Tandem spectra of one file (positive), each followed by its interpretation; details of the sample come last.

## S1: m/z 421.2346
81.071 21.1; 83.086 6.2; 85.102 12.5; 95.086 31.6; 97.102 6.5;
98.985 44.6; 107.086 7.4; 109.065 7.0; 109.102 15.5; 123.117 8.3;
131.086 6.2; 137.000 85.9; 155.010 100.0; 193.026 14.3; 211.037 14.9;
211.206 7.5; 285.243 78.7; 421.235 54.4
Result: A weak lead: LPG 14:0, C20H41O9P, [M+H-2H2O]+. (p = 0.51). Retention time: 9.8 min.
Assigned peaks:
81.071 = C6H9+
83.086 = C6H11+
85.102 = C6H13+
95.086 = C7H11+
97.102 = C7H13+
98.985 = H4O4P+
107.086 = C8H11+
109.065 = C7H9O+
109.102 = C8H13+
123.117 = C9H15+
131.086 = C10H11+
137.000 = C3H6O4P+
155.010 = C3H8O5P+
193.026 = C6H10O5P+
211.037 = C6H12O6P+
211.206 = C14H27O+
285.243 = C17H33O3+
421.235 = C20H38O7P+ (precursor)

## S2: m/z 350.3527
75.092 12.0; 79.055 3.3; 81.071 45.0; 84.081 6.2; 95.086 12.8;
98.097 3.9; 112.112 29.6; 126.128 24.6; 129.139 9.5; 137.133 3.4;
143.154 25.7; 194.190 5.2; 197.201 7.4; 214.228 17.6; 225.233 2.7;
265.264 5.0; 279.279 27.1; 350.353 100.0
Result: Tentatively CC(C)=CCCC(C)=CCCC(C)=CCNCCCNCCCCN or a related isomer (C22H43N3, [M+H]+). (p = 0.52). Retention time: 9.9 min.
Assigned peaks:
75.092 = C3H11N2+
79.055 = C6H7+
81.071 = C6H9+
84.081 = C5H10N+
95.086 = C7H11+
98.097 = C6H12N+
112.112 = C7H14N+
126.128 = C8H16N+
129.139 = C7H17N2+
137.133 = C10H17+
143.154 = C8H19N2+
194.190 = C13H24N+
197.201 = C12H25N2+
214.228 = C12H28N3+
225.233 = C14H29N2+
265.264 = C17H33N2+ loss of C5H11N
279.279 = C18H35N2+ loss of C4H9N
350.353 = C22H44N3+ (precursor)

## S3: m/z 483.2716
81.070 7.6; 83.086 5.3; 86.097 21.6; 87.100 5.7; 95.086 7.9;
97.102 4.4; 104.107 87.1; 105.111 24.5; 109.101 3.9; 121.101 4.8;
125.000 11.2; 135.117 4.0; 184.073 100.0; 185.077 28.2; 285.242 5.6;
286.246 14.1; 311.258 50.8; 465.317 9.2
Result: Small ions: 104.107 C5H14NO+, 95.086 C7H11+, 86.097 C5H12N+, 83.086 C6H11+, 81.070 C6H9+. Often a marker: 104.107 (choline); isomers are possible. No formula scored well. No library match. Retention time: 10.0 min.

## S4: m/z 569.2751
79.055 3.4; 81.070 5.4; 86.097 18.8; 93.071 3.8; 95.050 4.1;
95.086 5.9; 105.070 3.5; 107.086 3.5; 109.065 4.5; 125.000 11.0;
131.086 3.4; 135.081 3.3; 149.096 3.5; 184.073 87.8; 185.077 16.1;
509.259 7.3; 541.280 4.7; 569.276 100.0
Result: Small ions: 109.065 C7H9O+, 95.086 C7H11+, 86.097 C5H12N+, 81.070 C6H9+. No formula scored well. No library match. Retention time: 9.9 min.

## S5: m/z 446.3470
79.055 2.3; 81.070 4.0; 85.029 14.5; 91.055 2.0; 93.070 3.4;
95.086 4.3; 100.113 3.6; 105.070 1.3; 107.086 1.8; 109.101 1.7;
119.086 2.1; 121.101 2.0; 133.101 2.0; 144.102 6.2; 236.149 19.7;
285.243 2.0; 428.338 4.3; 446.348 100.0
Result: Ion C24H48NO6+, likely [M+H]+ of C24H47NO6; structure open. (p = 0.85). Retention time: 9.9 min.
Assigned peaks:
79.055 = C6H7+
81.070 = C6H9+
85.029 = C4H5O2+
91.055 = C7H7+
93.070 = C7H9+
95.086 = C7H11+
100.113 = C6H14N+
105.070 = C8H9+
107.086 = C8H11+
109.101 = C8H13+
119.086 = C9H11+
121.101 = C9H13+
133.101 = C10H13+
144.102 = C7H14NO2+
236.149 = C10H22NO5+
285.243 = C17H33O3+
428.338 = C24H46NO5+ loss of H2O
446.348 = C24H48NO6+ (precursor)

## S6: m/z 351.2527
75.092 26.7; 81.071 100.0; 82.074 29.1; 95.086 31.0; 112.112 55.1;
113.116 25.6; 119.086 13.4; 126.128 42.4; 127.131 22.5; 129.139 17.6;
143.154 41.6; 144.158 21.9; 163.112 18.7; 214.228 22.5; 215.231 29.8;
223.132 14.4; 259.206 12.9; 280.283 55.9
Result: Small ions: 163.112 C11H15O+, 143.154 C8H19N2+, 129.139 C7H17N2+, 126.128 C8H16N+, 119.086 C9H11+, 112.112 C7H14N+, 95.086 C7H11+, 81.071 C6H9+, 75.092 C3H11N2+. No formula scored well. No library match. Retention time: 9.9 min.

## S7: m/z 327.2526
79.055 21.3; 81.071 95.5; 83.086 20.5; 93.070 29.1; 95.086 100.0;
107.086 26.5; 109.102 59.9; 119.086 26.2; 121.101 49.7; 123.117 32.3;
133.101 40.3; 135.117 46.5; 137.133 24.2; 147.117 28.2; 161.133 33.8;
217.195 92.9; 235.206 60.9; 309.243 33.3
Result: A weak lead: MG 16:2, C19H34O4, [M+H]+. (p = 0.68). Retention time: 9.9 min.
Assigned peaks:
79.055 = C6H7+
81.071 = C6H9+
83.086 = C6H11+
93.070 = C7H9+
95.086 = C7H11+
107.086 = C8H11+
109.102 = C8H13+
119.086 = C9H11+
121.101 = C9H13+
123.117 = C9H15+
133.101 = C10H13+
135.117 = C10H15+
137.133 = C10H17+
147.117 = C11H15+
161.133 = C12H17+
217.195 = C16H25+
235.206 = C16H27O+ loss of C3H8O3
309.243 = C19H33O3+ loss of H2O

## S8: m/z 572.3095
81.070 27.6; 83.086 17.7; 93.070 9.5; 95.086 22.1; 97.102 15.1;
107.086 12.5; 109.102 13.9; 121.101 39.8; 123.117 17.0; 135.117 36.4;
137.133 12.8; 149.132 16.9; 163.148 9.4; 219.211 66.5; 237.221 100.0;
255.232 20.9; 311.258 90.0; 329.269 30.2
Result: Likely the lipid SQMG 16:1 (C25H46O11S, [M+NH4]+). (p = 0.79). Retention time: 9.9 min.
Assigned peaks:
81.070 = C6H9+
83.086 = C6H11+
93.070 = C7H9+
95.086 = C7H11+
97.102 = C7H13+
107.086 = C8H11+
109.102 = C8H13+
121.101 = C9H13+
123.117 = C9H15+
135.117 = C10H15+
137.133 = C10H17+
149.132 = C11H17+
163.148 = C12H19+
219.211 = C16H27+
237.221 = C16H29O+
255.232 = C16H31O2+

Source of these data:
Source given for the study: environmental samples
MS platform: Q Exactive
Preparation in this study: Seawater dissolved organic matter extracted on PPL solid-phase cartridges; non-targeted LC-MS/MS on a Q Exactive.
Extract: PPL solid-phase extraction
Setting: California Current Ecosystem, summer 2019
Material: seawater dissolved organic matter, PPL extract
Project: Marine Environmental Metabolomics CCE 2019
